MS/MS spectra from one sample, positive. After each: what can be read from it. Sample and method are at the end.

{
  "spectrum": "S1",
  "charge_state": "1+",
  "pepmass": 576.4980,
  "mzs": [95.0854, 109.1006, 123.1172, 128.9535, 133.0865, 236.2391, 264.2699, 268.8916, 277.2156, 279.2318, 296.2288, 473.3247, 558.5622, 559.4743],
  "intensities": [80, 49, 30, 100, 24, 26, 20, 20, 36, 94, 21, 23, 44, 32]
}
Best ion formula, uncertain: C36H66NO4+. tR 11.9 min.

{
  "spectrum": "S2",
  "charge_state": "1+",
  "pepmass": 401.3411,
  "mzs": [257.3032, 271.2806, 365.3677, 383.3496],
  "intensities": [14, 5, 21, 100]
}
Composition C27H45O2+; not identified further. A better scan would help confirm this. Some main peaks are unassigned, so the spectrum may be mixed. tR 11.6 min.

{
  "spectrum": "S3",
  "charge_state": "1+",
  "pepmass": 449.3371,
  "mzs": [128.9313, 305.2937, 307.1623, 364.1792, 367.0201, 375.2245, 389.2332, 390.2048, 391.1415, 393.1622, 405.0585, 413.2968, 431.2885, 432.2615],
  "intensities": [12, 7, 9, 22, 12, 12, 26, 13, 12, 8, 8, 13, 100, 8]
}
Composition C26H45N2O4+; not identified further. A better scan would help confirm this. Some main peaks are unassigned, so the spectrum may be mixed. tR 11.7 min.

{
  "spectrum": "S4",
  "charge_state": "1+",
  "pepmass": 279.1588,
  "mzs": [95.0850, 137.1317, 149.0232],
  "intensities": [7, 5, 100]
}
Tentatively Dibutyl phthalate, CCCCOC(=O)c1ccccc1C(=O)OCCCC or a related isomer (C16H22O4, [M+H]+). Likely class: Benzene and substituted derivatives. tR 12.0 min.
Peak formulas, by exact mass: 95.0850 C7H11+ | 137.1317 C10H17+ | 149.0232 C8H5O3+
Chance of each structure for C16H22O4 [M+H]+: Dibutyl phthalate, CCCCOC(=O)c1ccccc1C(=O)OCCCC, p=52% | Diisobutyl phthalate, CC(C)COC(=O)c1ccccc1C(=O)OCC(C)C, p=7% | MEHP, CCCCC(CC)COC(=O)c1ccccc1C(=O)O, p=5% | none of these, p=36%

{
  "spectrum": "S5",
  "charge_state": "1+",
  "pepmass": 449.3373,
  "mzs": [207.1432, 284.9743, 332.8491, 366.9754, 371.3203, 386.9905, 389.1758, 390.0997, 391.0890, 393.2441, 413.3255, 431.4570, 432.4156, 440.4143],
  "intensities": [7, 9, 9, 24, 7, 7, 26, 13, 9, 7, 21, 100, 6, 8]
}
Best ion formula, uncertain: C26H45N2O4+. A better scan would help confirm this. Some main peaks are unassigned, so the spectrum may be mixed. tR 12.3 min.

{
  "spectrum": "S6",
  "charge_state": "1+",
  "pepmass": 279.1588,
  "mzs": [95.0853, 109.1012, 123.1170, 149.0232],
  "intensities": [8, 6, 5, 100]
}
Tentatively Dibutyl phthalate, CCCCOC(=O)c1ccccc1C(=O)OCCCC or a related isomer (C16H22O4, [M+H]+). Likely class: Benzene and substituted derivatives. tR 11.7 min.
Peak formulas, by exact mass: 95.0853 C7H11+ | 109.1012 C8H13+ | 123.1170 C9H15+ | 149.0232 C8H5O3+
Chance of each structure for C16H22O4 [M+H]+: Dibutyl phthalate, CCCCOC(=O)c1ccccc1C(=O)OCCCC, p=51% | Diisobutyl phthalate, CC(C)COC(=O)c1ccccc1C(=O)OCC(C)C, p=7% | MEHP, CCCCC(CC)COC(=O)c1ccccc1C(=O)O, p=5% | none of these, p=37%

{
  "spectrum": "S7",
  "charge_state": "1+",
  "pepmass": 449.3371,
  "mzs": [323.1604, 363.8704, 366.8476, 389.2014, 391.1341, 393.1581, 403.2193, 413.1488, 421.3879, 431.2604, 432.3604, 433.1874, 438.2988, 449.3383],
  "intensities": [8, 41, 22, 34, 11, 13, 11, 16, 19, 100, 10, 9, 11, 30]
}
Best ion formula, uncertain: C26H45N2O4+. A better scan would help confirm this. Some main peaks are unassigned, so the spectrum may be mixed. tR 11.5 min.

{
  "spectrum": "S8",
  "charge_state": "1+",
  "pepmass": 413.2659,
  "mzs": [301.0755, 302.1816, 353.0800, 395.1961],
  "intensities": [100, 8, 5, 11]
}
Best ion formula, uncertain: C24H38NaO4+. A better scan would help confirm this. Some main peaks are unassigned, so the spectrum may be mixed. tR 11.6 min.

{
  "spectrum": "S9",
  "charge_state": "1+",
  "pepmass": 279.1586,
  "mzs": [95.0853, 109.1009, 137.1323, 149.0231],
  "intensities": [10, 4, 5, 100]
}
Tentatively Dibutyl phthalate, CCCCOC(=O)c1ccccc1C(=O)OCCCC or a related isomer (C16H22O4, [M+H]+). Likely class: Benzene and substituted derivatives. tR 11.9 min.
Peak formulas, by exact mass: 95.0853 C7H11+ | 109.1009 C8H13+ | 137.1323 C10H17+ | 149.0231 C8H5O3+
Chance of each structure for C16H22O4 [M+H]+: Dibutyl phthalate, CCCCOC(=O)c1ccccc1C(=O)OCCCC, p=51% | Diisobutyl phthalate, CC(C)COC(=O)c1ccccc1C(=O)OCC(C)C, p=7% | MEHP, CCCCC(CC)COC(=O)c1ccccc1C(=O)O, p=5% | none of these, p=37%

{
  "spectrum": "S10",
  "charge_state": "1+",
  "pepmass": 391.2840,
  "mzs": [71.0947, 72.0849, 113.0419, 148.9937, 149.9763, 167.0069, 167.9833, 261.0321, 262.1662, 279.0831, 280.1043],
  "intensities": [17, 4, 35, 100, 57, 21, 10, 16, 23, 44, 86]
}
Best ion formula, uncertain: C24H39O4+. A better scan would help confirm this. Some main peaks are unassigned, so the spectrum may be mixed. tR 11.6 min.

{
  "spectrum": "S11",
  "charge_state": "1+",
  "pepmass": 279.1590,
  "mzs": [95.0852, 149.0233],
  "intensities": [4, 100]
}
Tentatively Dibutyl phthalate, CCCCOC(=O)c1ccccc1C(=O)OCCCC or a related isomer (C16H22O4, [M+H]+). Likely class: Benzene and substituted derivatives. tR 12.2 min.
Peak formulas, by exact mass: 95.0852 C7H11+ | 149.0233 C8H5O3+
Chance of each structure for C16H22O4 [M+H]+: Dibutyl phthalate, CCCCOC(=O)c1ccccc1C(=O)OCCCC, p=52% | Diisobutyl phthalate, CC(C)COC(=O)c1ccccc1C(=O)OCC(C)C, p=7% | MEHP, CCCCC(CC)COC(=O)c1ccccc1C(=O)O, p=5% | none of these, p=36%

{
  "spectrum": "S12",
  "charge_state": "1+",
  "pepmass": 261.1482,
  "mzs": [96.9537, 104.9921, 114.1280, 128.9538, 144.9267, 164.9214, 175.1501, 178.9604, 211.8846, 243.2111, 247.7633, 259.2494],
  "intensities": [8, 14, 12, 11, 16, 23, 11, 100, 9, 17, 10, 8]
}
Composition C16H21O3+; not identified further. A better scan would help confirm this. tR 11.9 min.

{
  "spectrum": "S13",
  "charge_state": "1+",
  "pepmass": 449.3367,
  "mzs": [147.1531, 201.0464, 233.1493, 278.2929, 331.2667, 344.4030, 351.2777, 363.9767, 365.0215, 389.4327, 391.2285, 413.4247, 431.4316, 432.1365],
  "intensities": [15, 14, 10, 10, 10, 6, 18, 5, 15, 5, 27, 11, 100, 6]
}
Best ion formula, uncertain: C26H45N2O4+. A better scan would help confirm this. Some main peaks are unassigned, so the spectrum may be mixed. tR 11.9 min.

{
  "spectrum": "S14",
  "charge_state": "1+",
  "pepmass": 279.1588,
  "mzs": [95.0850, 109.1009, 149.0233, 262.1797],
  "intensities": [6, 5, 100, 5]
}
Tentatively Dibutyl phthalate, CCCCOC(=O)c1ccccc1C(=O)OCCCC or a related isomer (C16H22O4, [M+H]+). Likely class: Benzene and substituted derivatives. tR 11.5 min.
Peak formulas, by exact mass: 95.0850 C7H11+ | 109.1009 C8H13+ | 149.0233 C8H5O3+
Chance of each structure for C16H22O4 [M+H]+: Dibutyl phthalate, CCCCOC(=O)c1ccccc1C(=O)OCCCC, p=51% | Diisobutyl phthalate, CC(C)COC(=O)c1ccccc1C(=O)OCC(C)C, p=7% | MEHP, CCCCC(CC)COC(=O)c1ccccc1C(=O)O, p=5% | none of these, p=37%

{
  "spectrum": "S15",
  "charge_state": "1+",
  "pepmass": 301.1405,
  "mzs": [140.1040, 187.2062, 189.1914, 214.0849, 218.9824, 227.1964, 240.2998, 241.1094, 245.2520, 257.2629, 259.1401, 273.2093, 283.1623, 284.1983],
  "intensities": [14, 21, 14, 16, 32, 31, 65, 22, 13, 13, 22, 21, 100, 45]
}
Composition C16H22NaO4+; not identified further. A better scan would help confirm this. Some main peaks are unassigned, so the spectrum may be mixed. tR 11.7 min.

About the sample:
Mass spectrometer: LTQ Velos ETD
Run type: pooled QC
Method: LC-MS/MS lipidomics positive mode
Data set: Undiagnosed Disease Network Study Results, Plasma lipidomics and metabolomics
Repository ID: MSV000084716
